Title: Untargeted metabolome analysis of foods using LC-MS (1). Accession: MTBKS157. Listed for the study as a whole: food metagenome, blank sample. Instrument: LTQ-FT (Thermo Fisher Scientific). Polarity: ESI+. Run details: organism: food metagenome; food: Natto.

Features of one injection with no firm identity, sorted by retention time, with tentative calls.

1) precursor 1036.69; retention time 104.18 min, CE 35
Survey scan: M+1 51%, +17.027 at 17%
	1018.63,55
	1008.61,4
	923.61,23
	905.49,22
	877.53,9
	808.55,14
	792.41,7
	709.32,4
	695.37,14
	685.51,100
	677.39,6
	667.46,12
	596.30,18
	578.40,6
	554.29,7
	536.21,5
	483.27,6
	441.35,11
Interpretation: Tentatively COC(=O)CCC1NC(=O)CC(CCCCCCCCC(C)C)OC(=O)C(C(C)C)NC(=O)C(CC(C)C)NC(=O)C(CC(=O)OC)NC(=O)C(C(C)C)NC(=O)C(CC(C)C)NC(=O)C(CC(C)C)NC1=O or a related isomer (C53H93N7O13, [M+H]+). A better scan would help confirm this. (p = 0.50)

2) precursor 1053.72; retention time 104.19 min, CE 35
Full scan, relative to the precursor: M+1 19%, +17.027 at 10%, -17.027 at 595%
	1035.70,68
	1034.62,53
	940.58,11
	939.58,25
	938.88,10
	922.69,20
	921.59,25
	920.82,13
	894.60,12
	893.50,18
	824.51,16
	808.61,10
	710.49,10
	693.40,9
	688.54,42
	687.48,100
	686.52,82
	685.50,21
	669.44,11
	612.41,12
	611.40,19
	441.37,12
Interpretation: Best ion formula, uncertain: C53H97N8O13+. Another ion of the same compound would help confirm this. (p = 0.80)

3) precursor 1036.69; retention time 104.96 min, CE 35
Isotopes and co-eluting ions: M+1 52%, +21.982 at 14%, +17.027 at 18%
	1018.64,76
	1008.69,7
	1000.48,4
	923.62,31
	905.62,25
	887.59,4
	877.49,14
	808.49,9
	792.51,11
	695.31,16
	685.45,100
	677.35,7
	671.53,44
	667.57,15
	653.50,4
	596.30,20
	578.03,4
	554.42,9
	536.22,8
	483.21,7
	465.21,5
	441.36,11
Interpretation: C53H94N7O13+; most likely C53H93N7O13 as [M+H]+. No structure assigned. (p = 0.72)

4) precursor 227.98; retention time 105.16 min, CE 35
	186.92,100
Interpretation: Reads as inorganic or metal-containing ion. (p = 0.65)

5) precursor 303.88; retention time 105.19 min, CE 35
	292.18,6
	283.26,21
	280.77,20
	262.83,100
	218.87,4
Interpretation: Reads as inorganic or metal-containing ion. (p = 0.80)

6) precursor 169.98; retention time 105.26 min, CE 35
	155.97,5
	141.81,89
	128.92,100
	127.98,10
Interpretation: Reads as inorganic or metal-containing ion. (p = 0.65) The spectrum may be mixed.

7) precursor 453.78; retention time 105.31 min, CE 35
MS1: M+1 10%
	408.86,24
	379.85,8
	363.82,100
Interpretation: Reads as inorganic or metal-containing ion. (p = 0.65)

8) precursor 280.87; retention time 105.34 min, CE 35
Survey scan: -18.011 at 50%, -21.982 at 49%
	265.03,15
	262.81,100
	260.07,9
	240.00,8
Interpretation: Reads as inorganic or metal-containing ion. A better scan would help confirm this. (p = 0.78)

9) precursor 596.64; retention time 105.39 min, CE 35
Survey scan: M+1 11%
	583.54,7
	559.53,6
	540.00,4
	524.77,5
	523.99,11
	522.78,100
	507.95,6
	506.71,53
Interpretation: Reads as inorganic or metal-containing ion. (p = 0.65)

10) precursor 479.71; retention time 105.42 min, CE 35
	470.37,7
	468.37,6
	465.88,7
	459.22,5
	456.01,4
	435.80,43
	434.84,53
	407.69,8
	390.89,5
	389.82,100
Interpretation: Reads as inorganic or metal-containing ion. (p = 0.65)

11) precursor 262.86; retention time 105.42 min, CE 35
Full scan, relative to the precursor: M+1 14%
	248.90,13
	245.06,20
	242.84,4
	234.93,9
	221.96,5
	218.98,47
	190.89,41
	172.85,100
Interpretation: Reads as inorganic or metal-containing ion. (p = 0.65)

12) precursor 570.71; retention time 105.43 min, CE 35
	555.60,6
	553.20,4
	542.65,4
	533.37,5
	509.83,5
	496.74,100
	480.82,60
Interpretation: Reads as inorganic or metal-containing ion. (p = 0.65)

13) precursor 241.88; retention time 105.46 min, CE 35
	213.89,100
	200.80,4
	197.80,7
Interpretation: Reads as inorganic or metal-containing ion. (p = 0.65) The spectrum may be mixed.

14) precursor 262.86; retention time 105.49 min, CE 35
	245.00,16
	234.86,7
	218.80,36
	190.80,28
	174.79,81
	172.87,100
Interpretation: Reads as inorganic or metal-containing ion. (p = 0.65)

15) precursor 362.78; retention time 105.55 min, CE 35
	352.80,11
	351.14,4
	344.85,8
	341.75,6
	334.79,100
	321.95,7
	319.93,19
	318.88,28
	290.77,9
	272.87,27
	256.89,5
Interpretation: Reads as inorganic or metal-containing ion. (p = 0.65)

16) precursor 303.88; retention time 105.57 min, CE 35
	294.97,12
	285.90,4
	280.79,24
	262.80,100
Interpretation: Reads as inorganic or metal-containing ion. (p = 0.65) The spectrum may be mixed.

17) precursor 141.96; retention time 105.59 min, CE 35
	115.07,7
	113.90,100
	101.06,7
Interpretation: Reads as inorganic or metal-containing ion. (p = 0.65)

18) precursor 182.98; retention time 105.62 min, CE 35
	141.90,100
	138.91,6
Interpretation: Reads as inorganic or metal-containing ion. (p = 0.65) The spectrum may be mixed.

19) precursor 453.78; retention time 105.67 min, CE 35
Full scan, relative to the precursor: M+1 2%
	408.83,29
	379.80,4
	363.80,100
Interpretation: Reads as inorganic or metal-containing ion. (p = 0.65)

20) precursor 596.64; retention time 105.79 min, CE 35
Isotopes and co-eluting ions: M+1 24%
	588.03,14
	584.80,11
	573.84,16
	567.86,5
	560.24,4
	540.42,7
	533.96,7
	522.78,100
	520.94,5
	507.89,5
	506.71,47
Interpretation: Reads as inorganic or metal-containing ion. (p = 0.65)

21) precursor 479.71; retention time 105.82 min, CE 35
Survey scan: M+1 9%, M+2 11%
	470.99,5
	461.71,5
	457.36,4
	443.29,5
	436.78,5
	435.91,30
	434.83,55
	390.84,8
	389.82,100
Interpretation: Reads as inorganic or metal-containing ion. (p = 0.65)

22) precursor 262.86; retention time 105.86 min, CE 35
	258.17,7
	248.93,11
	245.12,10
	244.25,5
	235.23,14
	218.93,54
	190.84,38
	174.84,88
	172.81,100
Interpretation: Reads as inorganic or metal-containing ion. (p = 0.65)
